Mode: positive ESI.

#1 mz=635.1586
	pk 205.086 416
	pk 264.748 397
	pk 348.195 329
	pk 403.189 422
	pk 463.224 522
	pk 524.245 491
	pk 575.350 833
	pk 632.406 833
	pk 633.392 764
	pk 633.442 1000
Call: Tentative composition C27H32NaO16+. Much of the strong signal is not assigned to this ion. RT 447 s.

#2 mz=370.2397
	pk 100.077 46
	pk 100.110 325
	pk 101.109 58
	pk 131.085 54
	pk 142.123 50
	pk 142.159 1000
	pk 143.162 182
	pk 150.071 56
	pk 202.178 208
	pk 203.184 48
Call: Small ions: 142.159 C9H20N+, 101.109 C5H13N2+, 100.110 C6H14N+. RT 365 s.

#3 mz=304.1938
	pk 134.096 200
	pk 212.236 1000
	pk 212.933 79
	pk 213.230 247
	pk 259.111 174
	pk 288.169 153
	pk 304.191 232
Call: Candidate ion formulas, none certain: C15H30NO3S+ 0.38. RT 530 s.

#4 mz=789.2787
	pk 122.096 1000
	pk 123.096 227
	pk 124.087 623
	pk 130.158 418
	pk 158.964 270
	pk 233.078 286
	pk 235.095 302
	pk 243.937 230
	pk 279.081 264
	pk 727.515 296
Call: Small ions: 130.158 C8H20N+. RT 532 s.

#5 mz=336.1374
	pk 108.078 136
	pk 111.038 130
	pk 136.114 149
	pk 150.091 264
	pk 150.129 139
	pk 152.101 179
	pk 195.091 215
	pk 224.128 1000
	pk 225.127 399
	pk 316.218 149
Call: Small ions: 150.129 C10H16N+, 136.114 C9H14N+. RT 427 s.

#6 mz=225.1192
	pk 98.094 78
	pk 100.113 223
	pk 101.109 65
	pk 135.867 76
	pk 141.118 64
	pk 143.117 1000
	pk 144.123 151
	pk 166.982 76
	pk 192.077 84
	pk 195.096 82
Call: Small ions: 100.113 C6H14N+. RT 294 s.

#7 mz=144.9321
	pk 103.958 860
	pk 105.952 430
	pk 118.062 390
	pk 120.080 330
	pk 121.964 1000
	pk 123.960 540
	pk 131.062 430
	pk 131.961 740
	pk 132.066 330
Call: Reads as inorganic or metal-containing ion. (p = 0.80). RT 547 s.

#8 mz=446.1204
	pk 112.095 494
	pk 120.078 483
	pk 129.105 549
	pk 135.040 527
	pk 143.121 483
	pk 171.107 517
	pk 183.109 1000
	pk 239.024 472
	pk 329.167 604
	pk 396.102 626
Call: Unassigned. RT 231 s.

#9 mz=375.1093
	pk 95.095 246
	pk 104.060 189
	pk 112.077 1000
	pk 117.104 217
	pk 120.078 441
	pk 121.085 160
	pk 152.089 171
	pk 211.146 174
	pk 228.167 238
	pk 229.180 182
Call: Small ions: 121.085 C5H13O3+, 117.104 C5H13N2O+. RT 240 s.

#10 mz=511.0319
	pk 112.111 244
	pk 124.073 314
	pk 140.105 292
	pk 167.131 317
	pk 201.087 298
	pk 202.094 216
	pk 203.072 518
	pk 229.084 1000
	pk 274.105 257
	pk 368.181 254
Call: Small ions: 112.111 C7H14N+. RT 295 s.

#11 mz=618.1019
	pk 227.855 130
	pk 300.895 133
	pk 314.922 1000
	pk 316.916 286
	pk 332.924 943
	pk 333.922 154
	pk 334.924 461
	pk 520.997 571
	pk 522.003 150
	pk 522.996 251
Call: Tentative composition C29H27Cl3N3O6+. This scan alone may not settle the call. (p = 0.63). RT 546 s.
Possible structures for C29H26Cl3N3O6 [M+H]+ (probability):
11% CC(C)(O)c1onc(-c2c(Cl)cccc2Cl)c1COc1ccc(C2(O)CCN(c3ccc(C(=O)O)cn3)C2)c(Cl)c1
9% CC(C)(O)c1onc(-c2cccc(Cl)c2Cl)c1COc1ccc(C2(O)CCN(c3ccc(C(=O)O)cn3)C2)c(Cl)c1
80% something else

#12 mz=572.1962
	pk 174.128 279 = C12H16N+
	pk 175.111 495 = C12H15O+
	pk 202.122 903 = C13H16NO+
	pk 220.132 287
	pk 248.127 1000 = C14H18NO3+
	pk 266.138 603 = C14H20NO4+
	pk 288.120 391
	pk 400.245 800
	pk 460.266 883
	pk 512.370 661
Call: Tentative composition C25H34NO14+. This scan alone may not settle the call. (p = 0.80). RT 491 s.

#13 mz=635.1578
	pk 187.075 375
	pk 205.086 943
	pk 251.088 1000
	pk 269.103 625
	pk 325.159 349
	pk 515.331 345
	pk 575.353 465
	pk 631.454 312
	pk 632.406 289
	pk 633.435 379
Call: Tentative composition C27H32NaO16+. (p = 0.59). RT 464 s.

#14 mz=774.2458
	pk 226.948 452
	pk 260.164 881 = C16H22NO2+
	pk 270.148 885 = C17H20NO2+
	pk 277.106 913 = C15H17O5+
	pk 295.111 627 = C22H15O+
	pk 316.149 464
	pk 334.162 707
	pk 714.482 1000
	pk 715.497 401
	pk 772.494 849
Call: Tentative composition C33H44NO20+. This scan alone may not settle the call. (p = 0.80). RT 507 s.

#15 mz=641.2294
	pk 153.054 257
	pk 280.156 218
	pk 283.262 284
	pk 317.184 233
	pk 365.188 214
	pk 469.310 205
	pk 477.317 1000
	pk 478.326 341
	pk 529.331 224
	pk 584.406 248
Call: No confident match or formula. RT 481 s.

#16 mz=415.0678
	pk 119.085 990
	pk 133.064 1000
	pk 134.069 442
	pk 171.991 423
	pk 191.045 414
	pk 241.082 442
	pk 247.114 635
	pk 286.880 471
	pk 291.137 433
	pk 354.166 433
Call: Tentative composition C23H21Cl2OS+. This scan alone may not settle the call. Much of the strong signal is not assigned to this ion. RT 340 s.

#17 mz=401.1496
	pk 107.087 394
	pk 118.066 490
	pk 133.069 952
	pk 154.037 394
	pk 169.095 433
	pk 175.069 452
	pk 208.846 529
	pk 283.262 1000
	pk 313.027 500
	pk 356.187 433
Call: Small ions: 107.087 C8H11+. RT 356 s.

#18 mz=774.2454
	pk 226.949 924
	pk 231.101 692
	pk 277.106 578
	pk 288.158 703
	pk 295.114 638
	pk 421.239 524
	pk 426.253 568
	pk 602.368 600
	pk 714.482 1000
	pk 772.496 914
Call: Tentative composition C33H44NO20+. This scan alone may not settle the call. RT 504 s.

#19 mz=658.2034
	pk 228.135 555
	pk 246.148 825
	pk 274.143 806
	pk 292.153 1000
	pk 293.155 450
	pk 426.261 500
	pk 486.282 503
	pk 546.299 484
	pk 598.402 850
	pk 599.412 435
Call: Not annotated. RT 488 s.

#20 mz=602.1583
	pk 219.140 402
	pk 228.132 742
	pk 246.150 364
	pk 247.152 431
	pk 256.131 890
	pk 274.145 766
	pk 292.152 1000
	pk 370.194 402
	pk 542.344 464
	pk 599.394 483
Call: Unassigned. RT 445 s.

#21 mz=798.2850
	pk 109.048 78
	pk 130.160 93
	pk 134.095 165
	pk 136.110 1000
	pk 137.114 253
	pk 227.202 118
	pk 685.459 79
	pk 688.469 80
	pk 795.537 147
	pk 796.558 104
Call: Small ions: 130.160 C8H20N+, 109.048 C3H9O4+. RT 531 s.

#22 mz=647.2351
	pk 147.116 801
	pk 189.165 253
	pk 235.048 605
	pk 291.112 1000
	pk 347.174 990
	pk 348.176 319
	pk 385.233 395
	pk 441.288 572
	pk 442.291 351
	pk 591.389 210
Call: Not annotated. RT 471 s.

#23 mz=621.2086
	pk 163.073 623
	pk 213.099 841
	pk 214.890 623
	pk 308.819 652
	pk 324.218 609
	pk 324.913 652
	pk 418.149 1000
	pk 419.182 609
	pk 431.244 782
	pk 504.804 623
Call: Unknown. RT 297 s.

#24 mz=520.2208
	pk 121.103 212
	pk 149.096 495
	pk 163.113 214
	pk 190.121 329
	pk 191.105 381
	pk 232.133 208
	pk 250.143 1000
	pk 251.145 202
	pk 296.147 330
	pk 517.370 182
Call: Small ions: 121.103 C9H13+. RT 515 s.

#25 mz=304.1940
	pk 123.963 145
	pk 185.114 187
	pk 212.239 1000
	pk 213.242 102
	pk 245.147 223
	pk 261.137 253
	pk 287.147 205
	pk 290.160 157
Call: Candidate ion formulas, none certain: C15H30NO3S+ 0.26. RT 497 s.

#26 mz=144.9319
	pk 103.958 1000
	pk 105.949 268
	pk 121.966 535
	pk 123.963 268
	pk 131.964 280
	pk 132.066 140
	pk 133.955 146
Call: Reads as inorganic or metal-containing ion. (p = 0.80). RT 512 s.

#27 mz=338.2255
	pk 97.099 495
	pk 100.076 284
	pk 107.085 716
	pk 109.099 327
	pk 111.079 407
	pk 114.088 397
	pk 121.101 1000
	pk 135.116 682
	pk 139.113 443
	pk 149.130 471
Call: No confident match or formula. RT 499 s.

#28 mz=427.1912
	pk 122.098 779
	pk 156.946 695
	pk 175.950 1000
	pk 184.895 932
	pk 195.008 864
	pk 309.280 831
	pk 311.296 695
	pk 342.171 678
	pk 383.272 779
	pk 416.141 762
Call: Small ions: 122.098 C8H12N+. RT 451 s.

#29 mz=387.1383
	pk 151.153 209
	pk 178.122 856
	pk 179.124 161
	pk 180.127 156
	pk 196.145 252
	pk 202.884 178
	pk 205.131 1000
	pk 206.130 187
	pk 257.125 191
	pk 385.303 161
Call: Candidate ion formulas, none certain: C16H23N2O9+ 0.15. RT 225 s.

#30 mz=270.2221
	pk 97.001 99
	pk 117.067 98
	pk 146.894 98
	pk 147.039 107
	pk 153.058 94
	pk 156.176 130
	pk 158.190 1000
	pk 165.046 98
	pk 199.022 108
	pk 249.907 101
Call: Small ions: 158.190 C10H24N+, 156.176 C10H22N+. RT 325 s.

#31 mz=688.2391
	pk 159.080 266 = C11H11O+
	pk 187.074 471 = C12H11O2+
	pk 205.085 530 = C12H13O3+
	pk 233.081 449 = C13H13O4+
	pk 251.091 1000 = C13H15O5+
	pk 269.101 569 = C13H17O6+
	pk 516.332 203
	pk 519.291 249
	pk 631.421 336
	pk 686.453 236
Call: Tentative composition C30H42NO17+. (p = 0.81). RT 510 s.

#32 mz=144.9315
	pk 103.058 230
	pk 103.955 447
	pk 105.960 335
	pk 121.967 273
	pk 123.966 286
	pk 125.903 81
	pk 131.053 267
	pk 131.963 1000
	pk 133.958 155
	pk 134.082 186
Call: Reads as inorganic or metal-containing ion. (p = 0.80). RT 527 s.

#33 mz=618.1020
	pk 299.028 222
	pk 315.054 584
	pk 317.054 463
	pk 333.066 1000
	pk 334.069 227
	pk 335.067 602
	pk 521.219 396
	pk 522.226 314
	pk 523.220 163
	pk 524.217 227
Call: Tentative composition C29H27Cl3N3O6+. This scan alone may not settle the call. (p = 0.64). RT 548 s.
Possible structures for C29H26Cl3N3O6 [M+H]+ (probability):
11% CC(C)(O)c1onc(-c2c(Cl)cccc2Cl)c1COc1ccc(C2(O)CCN(c3ccc(C(=O)O)cn3)C2)c(Cl)c1
9% CC(C)(O)c1onc(-c2cccc(Cl)c2Cl)c1COc1ccc(C2(O)CCN(c3ccc(C(=O)O)cn3)C2)c(Cl)c1
80% something else

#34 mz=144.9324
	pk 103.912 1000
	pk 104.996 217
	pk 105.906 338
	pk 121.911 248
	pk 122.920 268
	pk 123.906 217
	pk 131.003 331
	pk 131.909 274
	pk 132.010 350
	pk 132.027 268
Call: Reads as inorganic or metal-containing ion. This scan alone may not settle the call. (p = 0.76). RT 546 s.

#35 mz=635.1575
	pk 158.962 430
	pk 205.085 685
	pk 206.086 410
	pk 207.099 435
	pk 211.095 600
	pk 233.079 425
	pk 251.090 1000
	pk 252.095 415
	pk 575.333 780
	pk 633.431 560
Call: Tentative composition C27H32NaO16+. Much of the strong signal is not assigned to this ion. RT 462 s.

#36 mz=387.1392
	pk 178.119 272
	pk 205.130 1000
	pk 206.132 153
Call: Candidate ion formulas, none certain: C16H23N2O9+ 0.19. RT 236 s.

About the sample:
Instrument: maXis
Run details: material: natural product library compound MLS001140853; method: Bruker maXis qTOF, positive ESI, C18 reversed phase LC-MS/MS; run type: standard
Dataset: NIH Natural Products Library
Repository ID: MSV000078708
